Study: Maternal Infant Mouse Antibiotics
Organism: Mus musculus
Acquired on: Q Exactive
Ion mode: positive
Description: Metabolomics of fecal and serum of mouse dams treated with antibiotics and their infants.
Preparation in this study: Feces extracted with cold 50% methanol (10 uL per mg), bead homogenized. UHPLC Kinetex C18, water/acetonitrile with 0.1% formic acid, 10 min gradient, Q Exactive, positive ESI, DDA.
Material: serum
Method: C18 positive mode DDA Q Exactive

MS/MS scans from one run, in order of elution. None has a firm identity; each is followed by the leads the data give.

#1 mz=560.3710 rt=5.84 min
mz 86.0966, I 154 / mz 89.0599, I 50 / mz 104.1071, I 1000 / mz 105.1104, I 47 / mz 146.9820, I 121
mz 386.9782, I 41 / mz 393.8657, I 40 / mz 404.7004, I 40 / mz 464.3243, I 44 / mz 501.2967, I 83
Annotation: Likely the lipid LPC 19:0 (C27H56NO7P, [M+Na]+). (p = 0.86).
Assigned peaks: 86.0966 C5H12N+ | 104.1071 C5H14NO+ | 146.9820 C2H5NaO4P+ | 501.2967 C24H47NaO7P+ (C3H9N lost)

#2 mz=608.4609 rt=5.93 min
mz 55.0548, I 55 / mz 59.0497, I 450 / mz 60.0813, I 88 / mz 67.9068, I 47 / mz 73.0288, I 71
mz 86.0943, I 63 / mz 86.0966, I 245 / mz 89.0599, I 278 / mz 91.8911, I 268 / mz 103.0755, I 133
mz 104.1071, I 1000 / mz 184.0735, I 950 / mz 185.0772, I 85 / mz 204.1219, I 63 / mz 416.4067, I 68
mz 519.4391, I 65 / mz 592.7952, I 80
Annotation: Low-mass fragments fit 104.1071 C5H14NO+, 103.0755 C5H11O2+, 89.0599 C4H9O2+, 86.0966 C5H12N+, 73.0288 C3H5O2+, 60.0813 C3H10N+, 59.0497 C3H7O+. Often a marker: 104.1071 (choline), 89.0599 (polyethylene glycol unit); isomers are possible.

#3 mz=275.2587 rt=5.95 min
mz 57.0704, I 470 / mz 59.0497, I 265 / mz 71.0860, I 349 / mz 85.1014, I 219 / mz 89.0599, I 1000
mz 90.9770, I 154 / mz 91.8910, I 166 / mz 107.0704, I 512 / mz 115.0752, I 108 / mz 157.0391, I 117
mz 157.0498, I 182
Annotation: [M+H]+ of C16H34O3; a weak lead is 2-(2-dodecoxyethoxy)ethanol, CCCCCCCCCCCCOCCOCCO or something close to it. Class: Organooxygen compounds. (p = 0.62).
Possible structures for C16H34O3 [M+H]+ (probability): 2-(2-dodecoxyethoxy)ethanol, CCCCCCCCCCCCOCCOCCO: 62% | 3-dodecoxy-2-methoxypropan-1-ol, CCCCCCCCCCCCOCC(CO)OC: 9% | none of these: 29%
Assigned peaks: 57.0704 C4H9+ | 59.0497 C3H7O+ | 71.0860 C5H11+ | 85.1014 C6H13+ | 107.0704 C4H11O3+ | 115.0752 C6H11O2+

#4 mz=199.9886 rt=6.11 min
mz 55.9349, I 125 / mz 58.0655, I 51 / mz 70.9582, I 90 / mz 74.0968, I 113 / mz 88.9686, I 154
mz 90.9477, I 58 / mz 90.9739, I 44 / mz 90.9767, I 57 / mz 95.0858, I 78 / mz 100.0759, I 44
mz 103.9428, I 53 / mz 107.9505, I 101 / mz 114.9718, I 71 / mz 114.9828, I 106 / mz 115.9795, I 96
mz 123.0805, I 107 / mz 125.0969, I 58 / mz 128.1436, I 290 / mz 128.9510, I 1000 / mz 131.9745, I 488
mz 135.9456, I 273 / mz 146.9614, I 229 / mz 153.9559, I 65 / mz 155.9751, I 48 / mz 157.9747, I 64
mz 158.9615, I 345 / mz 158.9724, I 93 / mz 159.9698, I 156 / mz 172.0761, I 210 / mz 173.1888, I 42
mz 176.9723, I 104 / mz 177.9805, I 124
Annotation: Likely inorganic or metal-containing ion. (p = 0.80)

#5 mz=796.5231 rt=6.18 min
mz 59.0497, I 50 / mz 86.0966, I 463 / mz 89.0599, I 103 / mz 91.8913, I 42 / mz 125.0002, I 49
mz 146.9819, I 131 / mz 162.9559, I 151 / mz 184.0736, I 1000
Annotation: Low-mass fragments fit 89.0599 C4H9O2+, 86.0966 C5H12N+, 59.0497 C3H7O+.

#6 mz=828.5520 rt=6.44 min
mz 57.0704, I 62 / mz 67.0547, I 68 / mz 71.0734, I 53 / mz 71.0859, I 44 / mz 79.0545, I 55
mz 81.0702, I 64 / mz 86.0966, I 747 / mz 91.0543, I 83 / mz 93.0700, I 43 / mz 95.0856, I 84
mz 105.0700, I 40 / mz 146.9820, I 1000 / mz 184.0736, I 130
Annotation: A weak lead: PC 38:6, C46H80NO8P, [M+Na]+. (p = 0.58).
Assigned peaks: 57.0704 C4H9+ | 67.0547 C5H7+ | 71.0859 C5H11+ | 79.0545 C6H7+ | 81.0702 C6H9+ | 86.0966 C5H12N+ | 91.0543 C7H7+ | 93.0700 C7H9+ | 95.0856 C7H11+ | 105.0700 C8H9+ | 146.9820 C2H5NaO4P+

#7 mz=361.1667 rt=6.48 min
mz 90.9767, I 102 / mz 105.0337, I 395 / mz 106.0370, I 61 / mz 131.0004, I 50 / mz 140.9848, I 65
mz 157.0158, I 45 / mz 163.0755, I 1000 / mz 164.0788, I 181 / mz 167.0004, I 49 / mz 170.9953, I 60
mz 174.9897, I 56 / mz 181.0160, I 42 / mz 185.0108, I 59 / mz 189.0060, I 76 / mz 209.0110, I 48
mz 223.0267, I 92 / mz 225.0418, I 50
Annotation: Reads as calcium adduct ion (CaC17H27N3O3+). (p = 0.55)

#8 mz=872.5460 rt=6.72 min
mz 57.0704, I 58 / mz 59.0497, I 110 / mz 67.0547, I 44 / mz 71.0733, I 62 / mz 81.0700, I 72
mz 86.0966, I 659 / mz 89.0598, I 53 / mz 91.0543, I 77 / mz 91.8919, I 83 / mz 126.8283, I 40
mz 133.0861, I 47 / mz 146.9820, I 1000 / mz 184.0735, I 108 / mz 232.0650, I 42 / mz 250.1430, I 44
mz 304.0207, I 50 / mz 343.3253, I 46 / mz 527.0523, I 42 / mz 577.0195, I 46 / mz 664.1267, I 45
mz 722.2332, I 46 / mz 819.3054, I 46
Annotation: Low-mass fragments fit 91.0543 C7H7+, 89.0598 C4H9O2+, 86.0966 C5H12N+, 81.0700 C6H9+, 59.0497 C3H7O+, 57.0704 C4H9+.

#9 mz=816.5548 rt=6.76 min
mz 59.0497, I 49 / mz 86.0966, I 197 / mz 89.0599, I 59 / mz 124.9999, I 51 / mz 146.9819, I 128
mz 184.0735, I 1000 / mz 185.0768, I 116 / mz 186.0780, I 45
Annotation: Low-mass fragments fit 89.0599 C4H9O2+, 86.0966 C5H12N+.

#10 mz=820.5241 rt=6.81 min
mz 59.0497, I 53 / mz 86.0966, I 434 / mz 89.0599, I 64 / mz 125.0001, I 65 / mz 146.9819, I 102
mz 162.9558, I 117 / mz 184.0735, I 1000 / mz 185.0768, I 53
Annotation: Best ion formula, uncertain: C42H81KNNaO8P+. Another ion of the same compound would help confirm this. (p = 0.57).
Assigned peaks: 59.0497 C3H7O+ | 86.0966 C5H12N+ | 146.9819 C2H5NaO4P+

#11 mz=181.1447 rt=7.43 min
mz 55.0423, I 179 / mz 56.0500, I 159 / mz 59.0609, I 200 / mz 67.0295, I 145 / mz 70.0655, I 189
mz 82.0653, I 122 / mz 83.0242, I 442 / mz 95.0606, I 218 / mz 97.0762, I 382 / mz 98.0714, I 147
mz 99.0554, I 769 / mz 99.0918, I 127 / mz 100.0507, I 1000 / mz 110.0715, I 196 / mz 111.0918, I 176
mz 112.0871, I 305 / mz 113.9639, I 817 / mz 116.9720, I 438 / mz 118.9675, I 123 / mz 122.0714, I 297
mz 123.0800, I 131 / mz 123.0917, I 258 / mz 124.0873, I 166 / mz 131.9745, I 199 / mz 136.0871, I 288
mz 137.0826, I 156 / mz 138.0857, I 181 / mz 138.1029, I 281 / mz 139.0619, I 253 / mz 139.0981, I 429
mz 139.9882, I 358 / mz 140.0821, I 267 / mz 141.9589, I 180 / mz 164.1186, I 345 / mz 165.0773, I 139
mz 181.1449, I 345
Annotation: Best ion formula, uncertain: C9H17N4+. This spectrum alone may not be enough to confirm it.

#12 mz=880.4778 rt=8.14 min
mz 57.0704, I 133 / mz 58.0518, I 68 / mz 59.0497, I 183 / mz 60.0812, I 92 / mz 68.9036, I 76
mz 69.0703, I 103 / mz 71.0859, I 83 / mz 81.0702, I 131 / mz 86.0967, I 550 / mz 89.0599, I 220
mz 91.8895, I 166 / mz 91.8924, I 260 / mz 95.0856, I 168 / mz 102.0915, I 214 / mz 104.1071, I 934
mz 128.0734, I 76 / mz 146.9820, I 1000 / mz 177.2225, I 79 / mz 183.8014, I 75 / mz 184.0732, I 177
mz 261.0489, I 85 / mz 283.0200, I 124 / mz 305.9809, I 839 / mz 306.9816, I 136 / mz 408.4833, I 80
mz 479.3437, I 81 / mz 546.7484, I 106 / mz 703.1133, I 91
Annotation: Low-mass fragments fit 104.1071 C5H14NO+, 102.0915 C5H12NO+, 95.0856 C7H11+, 89.0599 C4H9O2+, 86.0967 C5H12N+, 81.0702 C6H9+, 71.0859 C5H11+, 69.0703 C5H9+, 60.0812 C3H10N+, 59.0497 C3H7O+, 57.0704 C4H9+. Often a marker: 104.1071 (choline), 89.0599 (polyethylene glycol unit); isomers are possible.

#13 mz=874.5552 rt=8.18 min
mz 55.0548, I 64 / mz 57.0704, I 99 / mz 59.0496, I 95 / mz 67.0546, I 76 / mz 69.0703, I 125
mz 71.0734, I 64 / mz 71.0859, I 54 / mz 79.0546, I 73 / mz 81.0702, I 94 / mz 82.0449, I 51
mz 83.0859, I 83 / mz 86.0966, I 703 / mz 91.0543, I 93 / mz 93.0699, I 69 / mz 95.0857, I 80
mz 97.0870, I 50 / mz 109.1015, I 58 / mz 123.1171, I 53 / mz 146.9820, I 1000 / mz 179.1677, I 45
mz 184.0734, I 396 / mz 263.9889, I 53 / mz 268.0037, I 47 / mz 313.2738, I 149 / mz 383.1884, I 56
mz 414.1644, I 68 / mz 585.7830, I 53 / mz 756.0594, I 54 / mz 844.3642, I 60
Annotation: Low-mass fragments fit 123.1171 C9H15+, 109.1015 C8H13+, 95.0857 C7H11+, 93.0699 C7H9+, 91.0543 C7H7+, 86.0966 C5H12N+, 83.0859 C6H11+, 81.0702 C6H9+, 79.0546 C6H7+, 71.0859 C5H11+, 69.0703 C5H9+, 67.0546 C5H7+, 59.0496 C3H7O+, 55.0548 C4H7+.

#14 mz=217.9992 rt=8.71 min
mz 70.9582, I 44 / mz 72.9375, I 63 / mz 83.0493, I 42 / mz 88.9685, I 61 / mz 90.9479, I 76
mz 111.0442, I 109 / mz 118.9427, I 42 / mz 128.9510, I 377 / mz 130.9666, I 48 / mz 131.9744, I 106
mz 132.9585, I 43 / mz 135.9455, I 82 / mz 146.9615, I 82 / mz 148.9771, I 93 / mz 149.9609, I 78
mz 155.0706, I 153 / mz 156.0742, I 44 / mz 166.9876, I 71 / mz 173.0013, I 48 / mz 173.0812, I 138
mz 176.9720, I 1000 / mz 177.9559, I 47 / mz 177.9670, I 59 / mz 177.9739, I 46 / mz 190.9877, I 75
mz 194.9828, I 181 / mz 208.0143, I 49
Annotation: Likely inorganic or metal-containing ion. (p = 0.80)

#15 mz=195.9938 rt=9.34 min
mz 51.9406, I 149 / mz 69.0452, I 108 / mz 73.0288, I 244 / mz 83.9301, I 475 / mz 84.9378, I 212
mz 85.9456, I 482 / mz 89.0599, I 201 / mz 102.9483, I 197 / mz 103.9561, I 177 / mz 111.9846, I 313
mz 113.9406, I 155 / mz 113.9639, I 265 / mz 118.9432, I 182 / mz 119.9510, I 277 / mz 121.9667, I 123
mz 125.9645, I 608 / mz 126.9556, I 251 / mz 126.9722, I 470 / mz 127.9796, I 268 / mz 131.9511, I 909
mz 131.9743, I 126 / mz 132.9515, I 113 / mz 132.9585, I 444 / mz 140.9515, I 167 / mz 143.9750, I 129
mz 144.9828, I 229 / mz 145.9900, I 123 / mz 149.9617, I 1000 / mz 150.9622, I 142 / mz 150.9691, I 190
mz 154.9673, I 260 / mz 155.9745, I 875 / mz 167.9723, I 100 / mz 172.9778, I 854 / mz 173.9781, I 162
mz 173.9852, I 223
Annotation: Likely inorganic or metal-containing ion. (p = 0.80)

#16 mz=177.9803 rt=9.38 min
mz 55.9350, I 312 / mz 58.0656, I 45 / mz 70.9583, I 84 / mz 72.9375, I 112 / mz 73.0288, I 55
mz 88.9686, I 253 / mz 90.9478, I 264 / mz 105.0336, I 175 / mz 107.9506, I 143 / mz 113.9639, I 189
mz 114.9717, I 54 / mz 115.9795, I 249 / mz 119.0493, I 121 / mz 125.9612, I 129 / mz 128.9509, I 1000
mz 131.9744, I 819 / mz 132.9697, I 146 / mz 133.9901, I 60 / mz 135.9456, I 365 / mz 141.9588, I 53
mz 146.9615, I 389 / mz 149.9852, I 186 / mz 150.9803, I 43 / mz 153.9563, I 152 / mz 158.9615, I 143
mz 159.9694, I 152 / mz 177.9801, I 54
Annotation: Likely inorganic or metal-containing ion. (p = 0.80)
